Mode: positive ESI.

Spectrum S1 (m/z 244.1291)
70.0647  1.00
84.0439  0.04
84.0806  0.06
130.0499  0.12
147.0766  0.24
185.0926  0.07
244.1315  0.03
[M+H]+ of C10H17N3O4; probably Pro-Gln, NC(=O)CCC(NC(=O)C1CCCN1)C(=O)O or a near isomer. Likely class: Carboxylic acids and derivatives. Confidence 0.82. Observed at 80 s.
Structure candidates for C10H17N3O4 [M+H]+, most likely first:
Pro-Gln, NC(=O)CCC(NC(=O)C1CCCN1)C(=O)O, p=82%
not listed, p=18%
Annotated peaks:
70.0647 C4H8N+
84.0439 C4H6NO+
84.0806 C5H10N+
130.0499 C5H8NO3+
147.0766 C5H11N2O3+ (C5H7NO lost)
185.0926 C8H13N2O3+ (C2H5NO lost)
244.1315 C10H18N3O4+ (precursor)

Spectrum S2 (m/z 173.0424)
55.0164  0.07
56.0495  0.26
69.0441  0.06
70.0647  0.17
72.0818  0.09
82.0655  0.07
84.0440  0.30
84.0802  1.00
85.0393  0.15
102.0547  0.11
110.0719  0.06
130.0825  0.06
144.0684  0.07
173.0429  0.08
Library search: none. No confident formula. Fragments with one fitting formula: 69.0441 C3H5N2+. Observed at 77 s.

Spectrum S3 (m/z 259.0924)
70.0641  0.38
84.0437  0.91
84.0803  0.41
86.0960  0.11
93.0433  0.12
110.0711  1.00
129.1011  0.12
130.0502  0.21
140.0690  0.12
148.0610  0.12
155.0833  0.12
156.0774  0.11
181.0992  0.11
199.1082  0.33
The ion is C10H15N2O6+. This scan alone may not settle the call. Confidence 0.92. Observed at 78 s.
Annotated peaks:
84.0437 C4H6NO+
84.0803 C5H10N+
86.0960 C5H12N+
130.0502 C5H8NO3+
148.0610 C5H10NO4+

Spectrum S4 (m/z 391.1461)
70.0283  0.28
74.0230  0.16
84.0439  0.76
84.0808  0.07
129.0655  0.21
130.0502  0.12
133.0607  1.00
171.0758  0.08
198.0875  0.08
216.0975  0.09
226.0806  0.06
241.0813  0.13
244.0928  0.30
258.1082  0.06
Tentatively Asp-Gln-Glu, NC(=O)CCC(NC(=O)C(N)CC(=O)O)C(=O)NC(CCC(=O)O)C(=O)O or a related isomer (C14H22N4O9, [M+H]+). Confidence 0.51. Observed at 85 s.
Annotated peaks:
70.0283 C3H4NO+
74.0230 C2H4NO2+
84.0439 C4H6NO+
84.0808 C5H10N+
129.0655 C5H9N2O2+
130.0502 C5H8NO3+
133.0607 C4H9N2O3+
171.0758 C7H11N2O3+
198.0875 C8H12N3O3+
216.0975 C8H14N3O4+
241.0813 C10H13N2O5+
244.0928 C9H14N3O5+
258.1082 C10H16N3O5+

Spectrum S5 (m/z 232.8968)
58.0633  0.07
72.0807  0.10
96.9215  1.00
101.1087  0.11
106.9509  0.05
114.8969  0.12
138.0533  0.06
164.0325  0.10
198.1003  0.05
Reads as inorganic or metal-containing ion. Confidence 0.80. Observed at 70 s.

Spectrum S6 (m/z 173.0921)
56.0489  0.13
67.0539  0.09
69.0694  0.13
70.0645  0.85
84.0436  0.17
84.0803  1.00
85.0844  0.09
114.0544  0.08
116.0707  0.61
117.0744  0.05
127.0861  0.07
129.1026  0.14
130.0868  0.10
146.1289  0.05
[M+H]+ of C7H12N2O3; probably Glycyl-L-proline, NCC(=O)N1CCCC1C(=O)O or a near isomer. Likely class: Carboxylic acids and derivatives. Confidence 0.79. Observed at 87 s.
Structure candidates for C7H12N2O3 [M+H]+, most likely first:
Glycyl-L-proline, NCC(=O)N1CCCC1C(=O)O, p=79%
not listed, p=21%
Annotated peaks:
56.0489 C3H6N+
67.0539 C5H7+
69.0694 C5H9+
70.0645 C4H8N+
84.0436 C4H6NO+ (C3H7NO2 lost)
84.0803 C5H10N+ (C2H3NO3 lost)
114.0544 C5H8NO2+ (C2H5NO lost)
116.0707 C5H10NO2+ (C2H3NO lost)
127.0861 C6H11N2O+ (CH2O2 lost)
129.1026 C6H13N2O+ (CO2 lost)
130.0868 C6H12NO2+ (HNCO lost)

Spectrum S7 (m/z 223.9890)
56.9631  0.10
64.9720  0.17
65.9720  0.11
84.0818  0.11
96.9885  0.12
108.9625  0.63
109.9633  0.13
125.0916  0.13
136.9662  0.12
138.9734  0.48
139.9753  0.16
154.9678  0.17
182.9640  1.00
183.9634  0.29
Reads as inorganic or metal-containing ion. Confidence 0.65. Observed at 64 s.

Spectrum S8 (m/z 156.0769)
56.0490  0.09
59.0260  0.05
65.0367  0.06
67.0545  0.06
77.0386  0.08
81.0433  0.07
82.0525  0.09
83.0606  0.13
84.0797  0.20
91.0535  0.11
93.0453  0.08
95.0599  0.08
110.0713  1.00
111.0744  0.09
Likely histidine, NC(Cc1c[nH]cn1)C(=O)O (C6H9N3O2, [M+H]+). Likely class: Carboxylic acids and derivatives. Confidence 0.87. Observed at 84 s.
Structure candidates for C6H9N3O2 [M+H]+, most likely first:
histidine, NC(Cc1c[nH]cn1)C(=O)O, p=87%
not listed, p=13%
Annotated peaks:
56.0490 C3H6N+
67.0545 C5H7+ (CH3N3O2 lost)
83.0606 C4H7N2+ (C2H3NO2 lost)
93.0453 C5H5N2+ (CH5NO2 lost)
95.0599 C5H7N2+ (CH3NO2 lost)
110.0713 C5H8N3+ histidine immonium

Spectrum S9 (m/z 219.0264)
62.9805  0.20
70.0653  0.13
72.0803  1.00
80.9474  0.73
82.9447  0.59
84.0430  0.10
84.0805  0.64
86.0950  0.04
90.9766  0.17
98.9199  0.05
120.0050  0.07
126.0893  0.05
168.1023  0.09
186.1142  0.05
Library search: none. No confident formula. Fragments with one fitting formula: 70.0653 C4H8N+. Observed at 71 s.

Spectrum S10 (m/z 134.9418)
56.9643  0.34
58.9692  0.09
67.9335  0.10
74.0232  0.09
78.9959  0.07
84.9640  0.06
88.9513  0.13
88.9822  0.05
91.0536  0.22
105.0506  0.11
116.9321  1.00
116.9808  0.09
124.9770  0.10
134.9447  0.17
Reads as inorganic or metal-containing ion. Confidence 0.65. Observed at 41 s.

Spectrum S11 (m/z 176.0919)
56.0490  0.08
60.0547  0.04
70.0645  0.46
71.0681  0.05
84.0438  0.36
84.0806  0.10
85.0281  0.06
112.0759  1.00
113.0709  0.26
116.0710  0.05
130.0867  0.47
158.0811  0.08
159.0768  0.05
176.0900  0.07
[M+H]+ of C7H13NO4; best candidate, uncertain: 2-(ethylamino)pentanedioic acid, CCNC(CCC(=O)O)C(=O)O. Likely class: Carboxylic acids and derivatives. Confidence 0.53. Observed at 78 s.
Structure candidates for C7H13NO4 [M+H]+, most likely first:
2-(ethylamino)pentanedioic acid, CCNC(CCC(=O)O)C(=O)O, p=53%
not listed, p=47%
Annotated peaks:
56.0490 C3H6N+
70.0645 C4H8N+
84.0438 C4H6NO+ (C3H8O3 lost)
84.0806 C5H10N+ (C2H4O4 lost)
85.0281 C4H5O2+ (C3H9NO2 lost)
112.0759 C6H10NO+ (CH2O2 + H2O lost)
116.0710 C5H10NO2+ (C2H4O2 lost)
130.0867 C6H12NO2+ (CH2O2 lost)
158.0811 C7H12NO3+ (H2O lost)
176.0900 C7H14NO4+ (precursor)

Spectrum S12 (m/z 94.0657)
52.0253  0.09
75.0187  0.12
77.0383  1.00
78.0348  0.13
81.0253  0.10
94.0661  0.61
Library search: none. No confident formula. Losses from the precursor: NH3 to 77.0383. Fragments with one fitting formula: 77.0383 C6H5+. Observed at 54 s.

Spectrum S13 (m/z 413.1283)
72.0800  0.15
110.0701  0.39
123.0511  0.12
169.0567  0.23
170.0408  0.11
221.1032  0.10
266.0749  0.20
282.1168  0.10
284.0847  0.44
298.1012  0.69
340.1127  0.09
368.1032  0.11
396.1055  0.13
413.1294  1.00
Tentative composition C14H22N4NaO9+. This scan alone may not settle the call. Confidence 0.78. Observed at 86 s.
Annotated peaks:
72.0800 C4H10N+
221.1032 C10H13N4O2+
266.0749 C9H13N3NaO5+
284.0847 C9H15N3NaO6+
298.1012 C10H17N3NaO6+
340.1127 C12H19N3NaO7+ (C2H3NO2 lost)
413.1294 C14H22N4NaO9+ (precursor)

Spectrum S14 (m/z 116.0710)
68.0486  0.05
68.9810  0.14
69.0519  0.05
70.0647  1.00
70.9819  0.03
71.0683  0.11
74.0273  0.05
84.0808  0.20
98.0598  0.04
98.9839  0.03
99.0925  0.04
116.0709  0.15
[M+H]+ of C5H9NO2; probably Proline, O=C(O)C1CCCN1 or a near isomer. Likely class: Carboxylic acids and derivatives. Confidence 0.78. Observed at 64 s.
Structure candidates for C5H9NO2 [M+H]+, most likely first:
Proline, O=C(O)C1CCCN1, p=45%
not listed, p=55%
Annotated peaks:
68.0486 C4H6N+ (CH4O2 lost)
70.0647 C4H8N+ (CH2O2 lost)
116.0709 C5H10NO2+ (precursor)

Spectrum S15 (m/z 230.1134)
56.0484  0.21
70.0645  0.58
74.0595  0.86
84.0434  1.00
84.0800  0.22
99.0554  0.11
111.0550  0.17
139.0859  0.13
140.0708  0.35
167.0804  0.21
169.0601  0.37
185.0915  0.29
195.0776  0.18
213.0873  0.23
The ion is C9H16N3O4+. Confidence 0.96. Observed at 84 s.
Annotated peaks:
70.0645 C4H8N+
74.0595 C3H8NO+
84.0800 C5H10N+
99.0554 C4H7N2O+
111.0550 C5H7N2O+
139.0859 C7H11N2O+ (C2H5NO3 lost)
140.0708 C7H10NO2+ (C2H6N2O2 lost)
169.0601 C7H9N2O3+ (C2H7NO lost)
185.0915 C8H13N2O3+ (CH3NO lost)
213.0873 C9H13N2O4+ (NH3 lost)

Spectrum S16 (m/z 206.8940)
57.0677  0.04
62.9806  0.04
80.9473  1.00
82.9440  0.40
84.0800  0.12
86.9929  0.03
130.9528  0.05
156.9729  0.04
Reads as inorganic or metal-containing ion. Confidence 0.80. Observed at 67 s.

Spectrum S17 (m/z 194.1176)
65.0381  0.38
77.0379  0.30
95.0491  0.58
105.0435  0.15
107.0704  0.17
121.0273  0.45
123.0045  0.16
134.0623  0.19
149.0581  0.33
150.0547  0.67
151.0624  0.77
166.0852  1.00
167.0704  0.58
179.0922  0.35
The ion is C11H16NO2+. This scan alone may not settle the call. Observed at 20 s.

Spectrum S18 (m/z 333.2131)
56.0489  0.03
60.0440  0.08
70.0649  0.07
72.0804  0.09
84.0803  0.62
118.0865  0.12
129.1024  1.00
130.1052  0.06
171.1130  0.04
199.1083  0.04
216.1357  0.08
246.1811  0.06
Tentatively Ser-Lys-Val, CC(C)C(NC(=O)C(CCCCN)NC(=O)C(N)CO)C(=O)O or a related isomer (C14H28N4O5, [M+H]+). Likely class: Polypeptides. Confidence 0.54. Observed at 91 s.
Structure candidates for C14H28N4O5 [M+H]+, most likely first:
Ser-Lys-Val, CC(C)C(NC(=O)C(CCCCN)NC(=O)C(N)CO)C(=O)O, p=54%
not listed, p=46%
Annotated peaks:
60.0440 C2H6NO+
70.0649 C4H8N+
72.0804 C4H10N+
84.0803 C5H10N+
118.0865 C5H12NO2+
129.1024 C6H13N2O+
171.1130 C8H15N2O2+
246.1811 C11H24N3O3+ (C3H5NO2 lost)

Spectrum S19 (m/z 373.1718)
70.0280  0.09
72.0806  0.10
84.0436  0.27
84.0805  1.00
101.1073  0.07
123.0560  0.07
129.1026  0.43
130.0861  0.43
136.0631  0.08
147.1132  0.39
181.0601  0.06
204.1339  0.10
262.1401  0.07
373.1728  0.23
Tentatively PyroGlu-Asp-Lys, NCCCCC(NC(=O)C(CC(=O)O)NC(=O)C1CCC(=O)N1)C(=O)O or a related isomer (C15H24N4O7, [M+H]+). Confidence 0.52. Observed at 89 s.
Structure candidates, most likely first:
PyroGlu-Asp-Lys, NCCCCC(NC(=O)C(CC(=O)O)NC(=O)C1CCC(=O)N1)C(=O)O as [M+H]+, p=33%
Glu-Asp-Lys, NCCCCC(NC(=O)C(CC(=O)O)NC(=O)C(N)CCC(=O)O)C(=O)O as [M+H-H2O]+, p=3%
not listed, p=64%
Annotated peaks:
70.0280 C3H4NO+
72.0806 C4H10N+
84.0436 C4H6NO+
84.0805 C5H10N+
101.1073 C5H13N2+
123.0560 C6H7N2O+
129.1026 C6H13N2O+
130.0861 C6H12NO2+
147.1132 C6H15N2O2+
181.0601 C8H9N2O3+
204.1339 C8H18N3O3+
262.1401 C10H20N3O5+
373.1728 C15H25N4O7+ (precursor)

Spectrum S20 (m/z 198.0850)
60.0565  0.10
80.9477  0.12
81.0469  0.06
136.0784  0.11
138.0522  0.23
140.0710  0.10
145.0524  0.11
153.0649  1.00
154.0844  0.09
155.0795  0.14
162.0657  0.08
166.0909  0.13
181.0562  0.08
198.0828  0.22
The ion is C6H13N3NaO3+. This scan alone may not settle the call. Observed at 72 s.

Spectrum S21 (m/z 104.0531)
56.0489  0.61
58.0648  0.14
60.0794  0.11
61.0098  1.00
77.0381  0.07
C4H10NS+; most likely C4H9NS as [M+H]+. No structure assigned. This scan alone may not settle the call. Confidence 0.88. Observed at 91 s.
Structure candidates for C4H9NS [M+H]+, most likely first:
1-(methylsulfanylmethyl)aziridine, CSCN1CC1, p=8%
CSCCC=N (in silico), p=4%
2-(aziridin-1-yl)ethanethiol, SCCN1CC1, p=4%
N-(methylsulfanylmethyl)ethenamine, C=CNCSC, p=3%
not listed, p=81%
Annotated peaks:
56.0489 C3H6N+ (CH4S lost)
58.0648 C3H8N+ (CH2S lost)
61.0098 C2H5S+ (C2H5N lost)

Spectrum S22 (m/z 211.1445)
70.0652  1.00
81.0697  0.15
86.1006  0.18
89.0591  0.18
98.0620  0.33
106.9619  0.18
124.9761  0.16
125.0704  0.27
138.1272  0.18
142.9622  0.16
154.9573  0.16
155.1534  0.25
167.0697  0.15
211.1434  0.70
[M+H]+ of C11H18N2O2; probably Cyclo(proline-leucine), CC(C)CC1NC(=O)C2CCCN2C1=O or a near isomer. Observed at 43 s.

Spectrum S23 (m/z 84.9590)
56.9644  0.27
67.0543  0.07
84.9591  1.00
Reads as inorganic or metal-containing ion. Confidence 0.80. Observed at 23 s.

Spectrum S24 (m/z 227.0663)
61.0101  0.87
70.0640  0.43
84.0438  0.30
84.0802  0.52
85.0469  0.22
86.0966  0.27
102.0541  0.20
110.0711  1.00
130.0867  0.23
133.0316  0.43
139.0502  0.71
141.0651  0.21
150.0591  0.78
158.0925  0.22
Tentative composition C9H11N2O5+. This scan alone may not settle the call. Observed at 90 s.

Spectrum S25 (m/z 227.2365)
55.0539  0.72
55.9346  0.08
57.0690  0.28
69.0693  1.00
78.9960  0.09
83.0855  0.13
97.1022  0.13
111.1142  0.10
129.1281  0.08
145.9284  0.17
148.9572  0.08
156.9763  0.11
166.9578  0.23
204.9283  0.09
C15H31O+; most likely C15H30O as [M+H]+. No structure assigned. This scan alone may not settle the call. Confidence 0.75. Observed at 24 s.
Annotated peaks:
55.0539 C4H7+
57.0690 C4H9+
69.0693 C5H9+
83.0855 C6H11+
97.1022 C7H13+
129.1281 C8H17O+ (C7H14 lost)

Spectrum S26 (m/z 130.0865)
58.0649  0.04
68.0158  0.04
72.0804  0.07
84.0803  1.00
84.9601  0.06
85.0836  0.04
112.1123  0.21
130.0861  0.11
C6H12NO2+; most likely C6H11NO2 as [M+H]+. No structure assigned. Likely class: Carboxylic acids and derivatives. This scan alone may not settle the call. Confidence 0.92. Observed at 64 s.
Structure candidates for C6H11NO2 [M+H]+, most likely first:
Pipecolic acid, O=C(O)C1CCCCN1, p=25%
not listed, p=75%
Annotated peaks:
72.0804 C4H10N+ (C2H2O2 lost)
84.0803 C5H10N+ (CH2O2 lost)
130.0861 C6H12NO2+ (precursor)

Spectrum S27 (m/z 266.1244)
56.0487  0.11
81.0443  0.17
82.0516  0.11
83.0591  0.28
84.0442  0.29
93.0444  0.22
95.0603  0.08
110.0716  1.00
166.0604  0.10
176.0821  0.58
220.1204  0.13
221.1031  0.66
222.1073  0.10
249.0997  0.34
C11H16N5O3+; most likely C11H15N5O3 as [M+H]+. No structure assigned. Likely class: Carboxylic acids and derivatives. Confidence 0.85. Observed at 78 s.
Structure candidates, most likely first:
NC(=O)CCC1NC(=O)C(Cc2cnc[nH]2)NC1=O as [M+H]+ (in silico), p=16%
NC(=O)C(Cc1cnc[nH]1)NC(=O)C1CCC(=O)N1 as [M+H]+, p=6%
glutaminylhistidine, NC(=O)CCC(N)C(=O)NC(Cc1cnc[nH]1)C(=O)O as [M+H-H2O]+, p=3%
not listed, p=75%
Annotated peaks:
56.0487 C3H6N+
81.0443 C4H5N2+
84.0442 C4H6NO+
93.0444 C5H5N2+
95.0603 C5H7N2+
110.0716 C5H8N3+
166.0604 C7H8N3O2+
176.0821 C9H10N3O+ (C2H6N2O2 lost)
220.1204 C10H14N5O+ (CH2O2 lost)
221.1031 C10H13N4O2+ (CH3NO lost)

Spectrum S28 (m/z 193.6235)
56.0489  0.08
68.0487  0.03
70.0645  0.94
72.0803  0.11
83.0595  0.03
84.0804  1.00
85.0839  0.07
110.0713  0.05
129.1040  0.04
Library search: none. No confident formula. Observed at 82 s.

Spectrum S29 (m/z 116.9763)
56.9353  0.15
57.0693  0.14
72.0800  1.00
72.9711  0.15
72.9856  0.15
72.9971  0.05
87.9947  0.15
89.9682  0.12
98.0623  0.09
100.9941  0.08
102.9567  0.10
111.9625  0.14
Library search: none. No confident formula. Losses from the precursor: CO2 to 72.9856. Observed at 35 s.

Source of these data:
Organism or sample type: Pseudomonas aeruginosa
MS platform: timsTOF Pro
Extract: methanol
Method: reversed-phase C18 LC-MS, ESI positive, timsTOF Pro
Material: bacterial cell pellet
Strain: isolate ESP046
Medium: LB medium
Time: grown to OD600 about 2
Data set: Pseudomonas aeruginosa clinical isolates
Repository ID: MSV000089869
